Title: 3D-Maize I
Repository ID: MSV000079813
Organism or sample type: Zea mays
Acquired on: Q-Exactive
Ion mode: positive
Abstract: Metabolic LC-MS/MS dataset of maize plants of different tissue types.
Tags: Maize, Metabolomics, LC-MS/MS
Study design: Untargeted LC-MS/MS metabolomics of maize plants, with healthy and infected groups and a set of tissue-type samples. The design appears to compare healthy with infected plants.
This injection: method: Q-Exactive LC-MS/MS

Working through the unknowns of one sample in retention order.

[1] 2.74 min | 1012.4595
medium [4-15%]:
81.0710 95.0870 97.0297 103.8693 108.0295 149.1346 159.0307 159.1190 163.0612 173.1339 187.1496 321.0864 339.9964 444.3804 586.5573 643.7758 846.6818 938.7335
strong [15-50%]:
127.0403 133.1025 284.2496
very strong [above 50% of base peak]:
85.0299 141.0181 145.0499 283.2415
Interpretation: C45H74NO24+; most likely C45H70O24 as [M+NH4]+. No structure assigned. Likely class: Steroids and steroid derivatives.
Annotated peaks: 81.0710: C6H9+; 127.0403: C6H7O3+; 133.1025: C10H13+; 141.0181: C6H5O4+; 145.0499: C6H9O4+; 163.0612: C6H11O5+; 173.1339: C13H17+; 187.1496: C14H19+; 284.2496: C21H32+•

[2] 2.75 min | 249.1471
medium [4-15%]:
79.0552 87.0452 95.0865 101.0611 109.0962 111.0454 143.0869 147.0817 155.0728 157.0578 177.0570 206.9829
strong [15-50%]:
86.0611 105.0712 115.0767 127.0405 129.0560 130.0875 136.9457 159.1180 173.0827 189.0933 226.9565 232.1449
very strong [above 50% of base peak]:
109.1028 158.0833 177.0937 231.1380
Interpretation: Precursor loses H2O to 231.1380, C3H9NO2 to 158.0833. Small ions: 173.0827 C9H9N4+.

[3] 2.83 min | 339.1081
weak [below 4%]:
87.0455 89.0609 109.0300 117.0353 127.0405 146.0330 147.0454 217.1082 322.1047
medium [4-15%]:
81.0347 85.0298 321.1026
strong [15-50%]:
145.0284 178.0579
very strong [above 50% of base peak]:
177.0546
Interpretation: Best ion formula, uncertain: C16H19O8+. Possibly formed in the source.
Annotated peaks: 81.0347: C5H5O+; 145.0284: C9H5O2+; 177.0546: C10H9O3+

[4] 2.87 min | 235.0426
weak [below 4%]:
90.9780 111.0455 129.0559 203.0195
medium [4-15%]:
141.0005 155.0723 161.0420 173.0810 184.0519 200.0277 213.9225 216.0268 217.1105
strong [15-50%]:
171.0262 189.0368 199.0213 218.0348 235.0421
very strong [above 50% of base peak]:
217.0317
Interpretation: C12H11O3S+; most likely C12H10O3S as [M+H]+. No structure assigned.
Annotated peaks: 141.0005: C6H5O2S+ (loss of C6H6O); 161.0420: C10H9S+ (loss of C2H2O3); 171.0262: C11H7S+ (loss of CH2O2 + H2O); 189.0368: C11H9OS+ (loss of CH2O2); 199.0213: C12H7OS+ (loss of 2 H2O); 217.0317: C12H9O2S+ (loss of H2O); 235.0421: precursor

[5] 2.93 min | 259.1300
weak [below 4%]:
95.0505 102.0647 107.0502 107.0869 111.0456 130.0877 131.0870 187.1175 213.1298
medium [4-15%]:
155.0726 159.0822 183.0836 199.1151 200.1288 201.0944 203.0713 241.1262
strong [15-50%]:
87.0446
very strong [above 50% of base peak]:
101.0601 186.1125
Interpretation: Small ions: 101.0601 C5H9O2+, 87.0446 C4H7O2+.

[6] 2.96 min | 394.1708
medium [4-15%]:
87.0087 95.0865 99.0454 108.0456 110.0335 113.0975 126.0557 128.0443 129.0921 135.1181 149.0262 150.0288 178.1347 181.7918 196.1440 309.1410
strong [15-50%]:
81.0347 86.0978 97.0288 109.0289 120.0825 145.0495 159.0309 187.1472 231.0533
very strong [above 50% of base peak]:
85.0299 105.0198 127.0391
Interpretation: Small ions: 127.0391 C6H7O3+, 126.0557 C6H8NO2+, 109.0289 C6H5O2+, 97.0288 C5H5O2+.

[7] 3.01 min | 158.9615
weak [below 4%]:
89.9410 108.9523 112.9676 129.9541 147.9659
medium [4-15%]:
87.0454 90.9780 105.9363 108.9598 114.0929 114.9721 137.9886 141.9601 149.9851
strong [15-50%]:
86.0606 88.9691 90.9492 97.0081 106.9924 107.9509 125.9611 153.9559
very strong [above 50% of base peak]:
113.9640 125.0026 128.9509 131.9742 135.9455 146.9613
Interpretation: Reads as inorganic or metal-containing ion.

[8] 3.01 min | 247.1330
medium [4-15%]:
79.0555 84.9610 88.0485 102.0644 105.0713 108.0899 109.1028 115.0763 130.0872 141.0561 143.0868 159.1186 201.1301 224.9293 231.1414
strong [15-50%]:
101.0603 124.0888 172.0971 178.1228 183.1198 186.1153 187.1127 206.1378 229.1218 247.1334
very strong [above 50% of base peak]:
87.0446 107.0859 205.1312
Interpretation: C15H19O3+; most likely C15H18O3 as [M+H]+. No structure assigned.

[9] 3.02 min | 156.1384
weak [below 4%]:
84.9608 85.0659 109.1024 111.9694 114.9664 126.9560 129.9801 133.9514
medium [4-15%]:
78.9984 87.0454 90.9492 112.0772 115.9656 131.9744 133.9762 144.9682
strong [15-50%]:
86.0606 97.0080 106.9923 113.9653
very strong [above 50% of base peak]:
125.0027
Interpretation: Best ion formula, uncertain: C9H18NO+. Possibly formed in the source.

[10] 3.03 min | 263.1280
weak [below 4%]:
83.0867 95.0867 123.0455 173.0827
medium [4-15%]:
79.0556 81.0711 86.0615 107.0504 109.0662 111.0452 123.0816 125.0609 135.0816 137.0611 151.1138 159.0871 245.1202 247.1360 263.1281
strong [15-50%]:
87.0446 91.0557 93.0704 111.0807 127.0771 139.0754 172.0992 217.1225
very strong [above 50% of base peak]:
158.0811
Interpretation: Ion formula C15H19O4+; adduct and structure open. Much of the strong signal is not assigned to this ion.

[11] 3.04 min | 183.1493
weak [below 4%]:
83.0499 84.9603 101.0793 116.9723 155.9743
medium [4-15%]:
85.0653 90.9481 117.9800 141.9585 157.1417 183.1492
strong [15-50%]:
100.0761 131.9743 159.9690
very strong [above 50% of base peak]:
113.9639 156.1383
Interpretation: Ion formula C10H19N2O+; adduct and structure open. A better scan would help confirm this. Much of the strong signal is not assigned to this ion.

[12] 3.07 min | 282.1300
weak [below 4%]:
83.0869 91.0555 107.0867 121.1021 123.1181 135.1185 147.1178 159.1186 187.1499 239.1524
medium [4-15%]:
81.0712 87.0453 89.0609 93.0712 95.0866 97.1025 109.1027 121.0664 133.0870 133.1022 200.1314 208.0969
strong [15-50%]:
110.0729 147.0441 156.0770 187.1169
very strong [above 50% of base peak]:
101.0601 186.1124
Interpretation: Best ion formula, uncertain: C12H21NNaO5+. This ion alone may not settle the call.
Annotated peaks: 89.0609: C4H9O2+; 95.0866: C7H11+; 101.0601: C5H9O2+; 133.0870: C6H13O3+; 133.1022: C10H13+; 147.0441: C9H7O2+; 186.1124: C9H16NO3+ (loss of C3H5NaO2); 208.0969: C11H14NO3+ (loss of CH7NaO2)

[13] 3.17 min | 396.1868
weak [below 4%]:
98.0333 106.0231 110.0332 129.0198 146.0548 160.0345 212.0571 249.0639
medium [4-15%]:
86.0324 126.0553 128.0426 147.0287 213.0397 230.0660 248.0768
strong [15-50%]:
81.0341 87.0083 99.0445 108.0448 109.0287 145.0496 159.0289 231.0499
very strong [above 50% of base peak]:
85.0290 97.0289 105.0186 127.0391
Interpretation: C16H30NO10+; most likely C16H26O10 as [M+NH4]+. No structure assigned.
Annotated peaks: 81.0341: C5H5O+; 85.0290: C4H5O2+; 87.0083: C3H3O3+; 97.0289: C5H5O2+; 99.0445: C5H7O2+; 105.0186: C3H5O4+; 109.0287: C6H5O2+; 127.0391: C6H7O3+; 145.0496: C6H9O4+; 147.0287: C5H7O5+; 159.0289: C6H7O5+; 213.0397: C9H9O6+; 248.0768: C9H14NO7+
Structure candidates for C16H26O10 [M+NH4]+, most likely first: CCCCCCC(=O)OC1OC(COC(=O)CC(=O)O)C(O)C(O)C1O (in silico) (15%); none of these (85%)

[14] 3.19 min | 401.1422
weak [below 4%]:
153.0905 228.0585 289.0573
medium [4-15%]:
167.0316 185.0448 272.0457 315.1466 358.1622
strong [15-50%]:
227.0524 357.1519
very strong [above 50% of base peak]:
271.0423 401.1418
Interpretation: C16H26NaO10+; most likely C16H26O10 as [M+Na]+. No structure assigned. This ion alone may not settle the call.
Annotated peaks: 153.0905: C9H13O2+; 167.0316: C6H8NaO4+; 185.0448: C8H9O5+; 227.0524: C8H12NaO6+; 271.0423: C9H12NaO8+; 289.0573: C11H13O9+; 357.1519: C15H26NaO8+ (loss of CO2); 401.1418: precursor

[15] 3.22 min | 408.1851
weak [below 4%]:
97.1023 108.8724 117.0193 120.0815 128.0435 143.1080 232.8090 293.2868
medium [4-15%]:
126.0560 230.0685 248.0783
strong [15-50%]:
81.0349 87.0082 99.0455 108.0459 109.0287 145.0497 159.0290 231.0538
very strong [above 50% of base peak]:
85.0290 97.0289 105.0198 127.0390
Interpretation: C17H30NO10+; most likely C17H26O10 as [M+NH4]+. No structure assigned.
Annotated peaks: 85.0290: C4H5O2+; 87.0082: C3H3O3+; 97.0289: C5H5O2+; 109.0287: C6H5O2+; 127.0390: C6H7O3+; 145.0497: C6H9O4+; 159.0290: C6H7O5+

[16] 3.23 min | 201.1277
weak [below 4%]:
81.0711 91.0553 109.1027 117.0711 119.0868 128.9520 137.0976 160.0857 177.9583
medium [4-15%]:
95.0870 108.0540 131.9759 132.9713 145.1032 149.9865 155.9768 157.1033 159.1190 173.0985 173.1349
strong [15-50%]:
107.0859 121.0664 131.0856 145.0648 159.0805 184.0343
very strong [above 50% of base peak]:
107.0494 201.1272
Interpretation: Best ion formula, uncertain: C14H17O+. Possibly formed in the source.
Annotated peaks: 107.0494: C7H7O+ (loss of C7H10); 107.0859: C8H11+ (loss of C6H6O); 131.0856: C10H11+ (loss of C4H6O); 145.0648: C10H9O+ (loss of C4H8); 159.0805: C11H11O+ (loss of C3H6); 201.1272: precursor

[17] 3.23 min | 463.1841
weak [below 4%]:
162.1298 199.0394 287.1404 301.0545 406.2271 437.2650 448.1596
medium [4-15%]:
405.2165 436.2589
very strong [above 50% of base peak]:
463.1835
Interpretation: Ion formula C24H28N2NaO6+; adduct and structure open. This ion alone may not settle the call.

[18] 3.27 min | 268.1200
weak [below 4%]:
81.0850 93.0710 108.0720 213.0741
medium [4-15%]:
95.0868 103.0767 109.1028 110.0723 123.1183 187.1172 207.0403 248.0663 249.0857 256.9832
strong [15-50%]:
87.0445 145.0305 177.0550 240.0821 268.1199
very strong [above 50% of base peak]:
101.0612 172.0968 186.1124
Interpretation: Best ion formula, uncertain: C13H18NO5+.
Annotated peaks: 87.0445: C4H7O2+; 95.0868: C7H11+; 172.0968: C8H14NO3+ (loss of C5H4O2); 177.0550: C10H9O3+ (loss of C3H9NO2); 186.1124: C9H16NO3+ (loss of C4H2O2); 268.1199: precursor

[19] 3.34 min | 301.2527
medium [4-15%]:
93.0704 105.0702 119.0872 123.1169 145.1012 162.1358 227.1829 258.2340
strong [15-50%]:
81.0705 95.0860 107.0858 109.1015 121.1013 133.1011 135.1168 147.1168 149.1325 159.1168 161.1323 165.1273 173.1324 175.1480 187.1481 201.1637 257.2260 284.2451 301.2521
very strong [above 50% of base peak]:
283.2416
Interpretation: Ion formula C21H33O+; adduct and structure open. Likely class: Steroids and steroid derivatives.
Annotated peaks: 81.0705: C6H9+; 93.0704: C7H9+; 95.0860: C7H11+; 105.0702: C8H9+; 107.0858: C8H11+; 109.1015: C8H13+; 121.1013: C9H13+; 123.1169: C9H15+; 133.1011: C10H13+; 135.1168: C10H15+; 145.1012: C11H13+; 147.1168: C11H15+; 149.1325: C11H17+; 159.1168: C12H15+; 161.1323: C12H17+; 165.1273: C11H17O+; 173.1324: C13H17+; 175.1480: C13H19+; 187.1481: C14H19+; 201.1637: C15H21+; 301.2521: precursor
